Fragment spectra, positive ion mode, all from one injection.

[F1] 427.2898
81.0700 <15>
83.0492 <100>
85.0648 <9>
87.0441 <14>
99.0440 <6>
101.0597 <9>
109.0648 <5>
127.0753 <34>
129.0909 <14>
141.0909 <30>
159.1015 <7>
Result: By mass alone: 159.1015 C8H15O3+, 141.0909 C8H13O2+, 129.0909 C7H13O2+, 127.0753 C7H11O2+, 101.0597 C5H9O2+, 99.0440 C5H7O2+, 87.0441 C4H7O2+, 85.0648 C5H9O+, 83.0492 C5H7O+, 81.0700 C6H9+. No formula scored well. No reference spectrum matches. Observed at 5.4 min.

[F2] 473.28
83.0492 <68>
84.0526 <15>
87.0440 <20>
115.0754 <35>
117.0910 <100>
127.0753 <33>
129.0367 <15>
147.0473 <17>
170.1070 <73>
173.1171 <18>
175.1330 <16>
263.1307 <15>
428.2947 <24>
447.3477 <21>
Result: By mass alone: 173.1171 C9H17O3+, 127.0753 C7H11O2+, 117.0910 C6H13O2+, 115.0754 C6H11O2+, 87.0440 C4H7O2+, 83.0492 C5H7O+. No formula scored well. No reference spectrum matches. Observed at 5.6 min.

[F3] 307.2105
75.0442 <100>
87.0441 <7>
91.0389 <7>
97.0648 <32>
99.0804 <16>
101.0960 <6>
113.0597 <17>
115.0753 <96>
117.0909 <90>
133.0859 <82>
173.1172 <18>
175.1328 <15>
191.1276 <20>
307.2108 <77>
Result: By mass alone: 173.1172 C9H17O3+, 133.0859 C6H13O3+, 117.0909 C6H13O2+, 115.0753 C6H11O2+, 101.0960 C6H13O+, 99.0804 C6H11O+, 97.0648 C6H9O+, 91.0389 C3H7O3+, 87.0441 C4H7O2+, 75.0442 C3H7O2+. No formula scored well. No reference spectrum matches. Observed at 5.6 min.

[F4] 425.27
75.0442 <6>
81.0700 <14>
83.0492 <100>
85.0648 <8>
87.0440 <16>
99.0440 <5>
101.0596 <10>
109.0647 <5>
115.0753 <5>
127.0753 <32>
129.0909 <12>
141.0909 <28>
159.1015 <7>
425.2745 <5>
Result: By mass alone: 159.1015 C8H15O3+, 141.0909 C8H13O2+, 129.0909 C7H13O2+, 127.0753 C7H11O2+, 115.0753 C6H11O2+, 101.0596 C5H9O2+, 99.0440 C5H7O2+, 87.0440 C4H7O2+, 85.0648 C5H9O+, 83.0492 C5H7O+, 81.0700 C6H9+, 75.0442 C3H7O2+. No formula scored well. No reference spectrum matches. Observed at 5.4 min.

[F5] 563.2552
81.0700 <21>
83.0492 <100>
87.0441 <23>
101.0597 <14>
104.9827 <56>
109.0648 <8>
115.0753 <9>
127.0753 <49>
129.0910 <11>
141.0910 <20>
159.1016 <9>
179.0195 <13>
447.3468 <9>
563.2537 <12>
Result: By mass alone: 159.1016 C8H15O3+, 141.0910 C8H13O2+, 129.0910 C7H13O2+, 127.0753 C7H11O2+, 115.0753 C6H11O2+, 109.0648 C7H9O+, 101.0597 C5H9O2+, 87.0441 C4H7O2+, 83.0492 C5H7O+, 81.0700 C6H9+. No formula scored well. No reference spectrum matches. Observed at 5.7 min.

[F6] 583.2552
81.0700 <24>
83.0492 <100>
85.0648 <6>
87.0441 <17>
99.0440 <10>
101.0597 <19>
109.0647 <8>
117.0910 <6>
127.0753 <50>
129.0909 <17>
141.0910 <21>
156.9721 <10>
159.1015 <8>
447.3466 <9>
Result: By mass alone: 159.1015 C8H15O3+, 141.0910 C8H13O2+, 129.0909 C7H13O2+, 127.0753 C7H11O2+, 117.0910 C6H13O2+, 109.0647 C7H9O+, 101.0597 C5H9O2+, 99.0440 C5H7O2+, 87.0441 C4H7O2+, 85.0648 C5H9O+, 83.0492 C5H7O+, 81.0700 C6H9+. No formula scored well. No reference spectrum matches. Observed at 5.7 min.

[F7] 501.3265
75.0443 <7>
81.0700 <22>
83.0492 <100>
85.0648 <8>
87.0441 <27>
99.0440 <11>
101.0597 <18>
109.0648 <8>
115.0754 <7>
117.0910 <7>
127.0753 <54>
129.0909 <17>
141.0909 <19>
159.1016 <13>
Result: By mass alone: 159.1016 C8H15O3+, 141.0909 C8H13O2+, 129.0909 C7H13O2+, 127.0753 C7H11O2+, 117.0910 C6H13O2+, 115.0754 C6H11O2+, 109.0648 C7H9O+, 101.0597 C5H9O2+, 99.0440 C5H7O2+, 87.0441 C4H7O2+, 85.0648 C5H9O+, 83.0492 C5H7O+, 81.0700 C6H9+, 75.0443 C3H7O2+. No formula scored well. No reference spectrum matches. Observed at 5.5 min.

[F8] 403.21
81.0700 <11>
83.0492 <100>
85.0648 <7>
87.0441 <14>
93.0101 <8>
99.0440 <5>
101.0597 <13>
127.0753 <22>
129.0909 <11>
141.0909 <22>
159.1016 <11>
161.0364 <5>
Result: By mass alone: 159.1016 C8H15O3+, 141.0909 C8H13O2+, 129.0909 C7H13O2+, 127.0753 C7H11O2+, 101.0597 C5H9O2+, 87.0441 C4H7O2+, 85.0648 C5H9O+, 83.0492 C5H7O+, 81.0700 C6H9+. No formula scored well. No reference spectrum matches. Observed at 5.4 min.

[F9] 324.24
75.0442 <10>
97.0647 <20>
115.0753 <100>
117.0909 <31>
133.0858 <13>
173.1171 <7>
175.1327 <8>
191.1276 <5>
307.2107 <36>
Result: By mass alone: 117.0909 C6H13O2+, 115.0753 C6H11O2+, 97.0647 C6H9O+, 75.0442 C3H7O2+. No formula scored well. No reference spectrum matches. Observed at 5.6 min.

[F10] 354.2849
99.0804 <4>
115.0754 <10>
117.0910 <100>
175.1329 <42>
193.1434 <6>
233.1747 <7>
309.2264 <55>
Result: By mass alone: 117.0910 C6H13O2+, 115.0754 C6H11O2+. No formula scored well. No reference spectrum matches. Observed at 5.4 min.

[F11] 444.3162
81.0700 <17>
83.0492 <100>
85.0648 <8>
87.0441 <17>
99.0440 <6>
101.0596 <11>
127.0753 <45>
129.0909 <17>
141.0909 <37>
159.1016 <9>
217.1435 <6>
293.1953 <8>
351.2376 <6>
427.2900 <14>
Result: By mass alone: 159.1016 C8H15O3+, 141.0909 C8H13O2+, 129.0909 C7H13O2+, 127.0753 C7H11O2+, 101.0596 C5H9O2+, 99.0440 C5H7O2+, 87.0441 C4H7O2+, 85.0648 C5H9O+, 83.0492 C5H7O+, 81.0700 C6H9+. No formula scored well. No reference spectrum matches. Observed at 5.4 min.

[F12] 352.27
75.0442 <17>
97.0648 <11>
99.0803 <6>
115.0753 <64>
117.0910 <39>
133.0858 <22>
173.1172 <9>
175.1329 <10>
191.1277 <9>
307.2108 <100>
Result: By mass alone: 133.0858 C6H13O3+, 117.0910 C6H13O2+, 115.0753 C6H11O2+, 99.0803 C6H11O+, 97.0648 C6H9O+, 75.0442 C3H7O2+. No formula scored well. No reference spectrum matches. Observed at 5.6 min.

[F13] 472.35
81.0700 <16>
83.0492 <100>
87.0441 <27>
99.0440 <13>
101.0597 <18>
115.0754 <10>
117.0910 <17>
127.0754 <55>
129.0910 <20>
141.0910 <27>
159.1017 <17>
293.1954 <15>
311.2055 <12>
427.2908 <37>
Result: By mass alone: 159.1017 C8H15O3+, 141.0910 C8H13O2+, 129.0910 C7H13O2+, 127.0754 C7H11O2+, 117.0910 C6H13O2+, 115.0754 C6H11O2+, 101.0597 C5H9O2+, 99.0440 C5H7O2+, 87.0441 C4H7O2+, 83.0492 C5H7O+, 81.0700 C6H9+. No formula scored well. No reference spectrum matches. Observed at 5.7 min.

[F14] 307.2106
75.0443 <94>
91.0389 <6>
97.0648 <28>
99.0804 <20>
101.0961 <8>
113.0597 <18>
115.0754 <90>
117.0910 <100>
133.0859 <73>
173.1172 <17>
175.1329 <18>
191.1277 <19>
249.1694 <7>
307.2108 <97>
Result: By mass alone: 173.1172 C9H17O3+, 133.0859 C6H13O3+, 117.0910 C6H13O2+, 115.0754 C6H11O2+, 101.0961 C6H13O+, 99.0804 C6H11O+, 97.0648 C6H9O+, 91.0389 C3H7O3+, 75.0443 C3H7O2+. No formula scored well. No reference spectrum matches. Observed at 5.7 min.

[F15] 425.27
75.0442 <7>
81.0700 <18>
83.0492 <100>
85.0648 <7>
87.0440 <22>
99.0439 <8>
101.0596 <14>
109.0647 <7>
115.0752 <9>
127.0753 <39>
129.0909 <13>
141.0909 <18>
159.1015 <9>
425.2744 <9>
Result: By mass alone: 159.1015 C8H15O3+, 141.0909 C8H13O2+, 129.0909 C7H13O2+, 127.0753 C7H11O2+, 115.0752 C6H11O2+, 109.0647 C7H9O+, 101.0596 C5H9O2+, 99.0439 C5H7O2+, 87.0440 C4H7O2+, 85.0648 C5H9O+, 83.0492 C5H7O+, 81.0700 C6H9+, 75.0442 C3H7O2+. No formula scored well. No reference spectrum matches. Observed at 5.5 min.

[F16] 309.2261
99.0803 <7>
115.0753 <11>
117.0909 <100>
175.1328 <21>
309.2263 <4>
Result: By mass alone: 117.0909 C6H13O2+, 99.0803 C6H11O+. No formula scored well. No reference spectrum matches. Observed at 5.5 min.

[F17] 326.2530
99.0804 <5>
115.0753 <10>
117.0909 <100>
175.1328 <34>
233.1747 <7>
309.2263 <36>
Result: By mass alone: 117.0909 C6H13O2+, 115.0753 C6H11O2+. No formula scored well. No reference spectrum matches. Observed at 5.5 min.

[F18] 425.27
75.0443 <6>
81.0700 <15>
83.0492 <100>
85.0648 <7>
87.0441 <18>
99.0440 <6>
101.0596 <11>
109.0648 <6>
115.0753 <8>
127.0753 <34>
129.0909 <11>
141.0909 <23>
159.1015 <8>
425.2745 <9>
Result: By mass alone: 159.1015 C8H15O3+, 141.0909 C8H13O2+, 129.0909 C7H13O2+, 127.0753 C7H11O2+, 115.0753 C6H11O2+, 109.0648 C7H9O+, 101.0596 C5H9O2+, 99.0440 C5H7O2+, 87.0441 C4H7O2+, 85.0648 C5H9O+, 83.0492 C5H7O+, 81.0700 C6H9+, 75.0443 C3H7O2+. No formula scored well. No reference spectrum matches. Observed at 5.6 min.

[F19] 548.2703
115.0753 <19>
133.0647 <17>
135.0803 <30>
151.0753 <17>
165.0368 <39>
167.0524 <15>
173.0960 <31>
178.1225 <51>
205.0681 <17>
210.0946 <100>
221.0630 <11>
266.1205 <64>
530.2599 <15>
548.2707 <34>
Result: By mass alone: 135.0803 C9H11O+, 115.0753 C6H11O2+. No formula scored well. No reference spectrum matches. Observed at 5.6 min.

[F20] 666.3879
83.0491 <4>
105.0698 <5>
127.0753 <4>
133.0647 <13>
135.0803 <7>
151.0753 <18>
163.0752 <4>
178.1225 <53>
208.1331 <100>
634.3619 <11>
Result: By mass alone: 135.0803 C9H11O+, 105.0698 C8H9+. No formula scored well. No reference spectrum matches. Observed at 5.7 min.

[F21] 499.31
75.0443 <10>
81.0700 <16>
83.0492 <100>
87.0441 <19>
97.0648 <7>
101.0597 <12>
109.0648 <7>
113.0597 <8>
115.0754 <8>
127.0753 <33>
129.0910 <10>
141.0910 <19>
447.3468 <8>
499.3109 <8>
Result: By mass alone: 141.0910 C8H13O2+, 129.0910 C7H13O2+, 127.0753 C7H11O2+, 115.0754 C6H11O2+, 113.0597 C6H9O2+, 109.0648 C7H9O+, 101.0597 C5H9O2+, 97.0648 C6H9O+, 87.0441 C4H7O2+, 83.0492 C5H7O+, 81.0700 C6H9+, 75.0443 C3H7O2+. No formula scored well. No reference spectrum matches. Observed at 5.4 min.

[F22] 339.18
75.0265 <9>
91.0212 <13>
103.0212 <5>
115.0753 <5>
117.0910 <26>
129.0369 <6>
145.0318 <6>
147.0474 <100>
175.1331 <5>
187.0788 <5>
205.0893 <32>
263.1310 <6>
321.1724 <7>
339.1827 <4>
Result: By mass alone: 117.0910 C6H13O2+, 115.0753 C6H11O2+. No formula scored well. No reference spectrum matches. Observed at 5.5 min.

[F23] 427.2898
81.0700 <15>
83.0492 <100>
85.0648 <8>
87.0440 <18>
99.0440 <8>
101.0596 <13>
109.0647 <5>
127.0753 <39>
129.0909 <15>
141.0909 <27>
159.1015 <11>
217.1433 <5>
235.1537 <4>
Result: By mass alone: 159.1015 C8H15O3+, 141.0909 C8H13O2+, 129.0909 C7H13O2+, 127.0753 C7H11O2+, 101.0596 C5H9O2+, 99.0440 C5H7O2+, 87.0440 C4H7O2+, 85.0648 C5H9O+, 83.0492 C5H7O+, 81.0700 C6H9+. No formula scored well. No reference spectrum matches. Observed at 5.5 min.

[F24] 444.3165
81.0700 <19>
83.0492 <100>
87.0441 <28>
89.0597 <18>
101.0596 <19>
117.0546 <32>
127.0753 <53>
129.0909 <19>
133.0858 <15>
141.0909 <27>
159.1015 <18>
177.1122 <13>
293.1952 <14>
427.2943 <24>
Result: By mass alone: 159.1015 C8H15O3+, 141.0909 C8H13O2+, 133.0858 C6H13O3+, 129.0909 C7H13O2+, 127.0753 C7H11O2+, 117.0546 C5H9O3+, 101.0596 C5H9O2+, 89.0597 C4H9O2+, 87.0441 C4H7O2+, 83.0492 C5H7O+, 81.0700 C6H9+. No formula scored well. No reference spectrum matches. Observed at 5.6 min.

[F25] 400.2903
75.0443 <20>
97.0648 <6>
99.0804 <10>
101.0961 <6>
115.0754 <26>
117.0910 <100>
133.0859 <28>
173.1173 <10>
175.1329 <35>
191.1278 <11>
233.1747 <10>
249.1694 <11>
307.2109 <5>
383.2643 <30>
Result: By mass alone: 173.1173 C9H17O3+, 133.0859 C6H13O3+, 117.0910 C6H13O2+, 115.0754 C6H11O2+, 101.0961 C6H13O+, 99.0804 C6H11O+, 97.0648 C6H9O+, 75.0443 C3H7O2+. No formula scored well. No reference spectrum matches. Observed at 5.4 min.

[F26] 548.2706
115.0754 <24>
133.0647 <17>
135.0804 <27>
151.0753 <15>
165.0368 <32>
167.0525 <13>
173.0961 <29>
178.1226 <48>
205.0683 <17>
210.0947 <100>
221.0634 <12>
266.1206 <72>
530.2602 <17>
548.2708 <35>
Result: By mass alone: 135.0804 C9H11O+, 115.0754 C6H11O2+. No formula scored well. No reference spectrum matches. Observed at 5.7 min.

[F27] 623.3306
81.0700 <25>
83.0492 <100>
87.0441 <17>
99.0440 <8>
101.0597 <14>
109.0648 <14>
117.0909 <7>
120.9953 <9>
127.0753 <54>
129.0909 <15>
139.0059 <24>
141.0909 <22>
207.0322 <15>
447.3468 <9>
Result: By mass alone: 141.0909 C8H13O2+, 129.0909 C7H13O2+, 127.0753 C7H11O2+, 117.0909 C6H13O2+, 109.0648 C7H9O+, 101.0597 C5H9O2+, 99.0440 C5H7O2+, 87.0441 C4H7O2+, 83.0492 C5H7O+, 81.0700 C6H9+. No formula scored well. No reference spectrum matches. Observed at 5.5 min.

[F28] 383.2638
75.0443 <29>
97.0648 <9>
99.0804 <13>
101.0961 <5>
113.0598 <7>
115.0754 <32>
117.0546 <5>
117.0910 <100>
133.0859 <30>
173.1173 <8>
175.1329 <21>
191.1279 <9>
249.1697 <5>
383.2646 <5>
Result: By mass alone: 173.1173 C9H17O3+, 133.0859 C6H13O3+, 117.0910 C6H13O2+, 117.0546 C5H9O3+, 115.0754 C6H11O2+, 113.0598 C6H9O2+, 99.0804 C6H11O+, 97.0648 C6H9O+, 75.0443 C3H7O2+. No formula scored well. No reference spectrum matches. Observed at 5.4 min.

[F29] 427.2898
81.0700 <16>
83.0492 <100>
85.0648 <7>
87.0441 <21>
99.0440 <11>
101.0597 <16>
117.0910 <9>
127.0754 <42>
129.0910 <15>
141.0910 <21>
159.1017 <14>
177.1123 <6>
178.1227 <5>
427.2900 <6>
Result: By mass alone: 159.1017 C8H15O3+, 141.0910 C8H13O2+, 129.0910 C7H13O2+, 127.0754 C7H11O2+, 117.0910 C6H13O2+, 101.0597 C5H9O2+, 99.0440 C5H7O2+, 87.0441 C4H7O2+, 85.0648 C5H9O+, 83.0492 C5H7O+, 81.0700 C6H9+. No formula scored well. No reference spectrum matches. Observed at 5.7 min.

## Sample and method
Source given for the study: environmental samples
Mass spectrometer: Q Exactive
Preparation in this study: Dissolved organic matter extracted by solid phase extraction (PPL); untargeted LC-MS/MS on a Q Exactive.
Extract: solid phase extraction PPL
Setting: coral reef incubation experiment
Material: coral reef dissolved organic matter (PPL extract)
Project: Coral reef DOM - REACTOME Hawaii 2017
Tags: Coral, Incubation, Marine DOM
Accession: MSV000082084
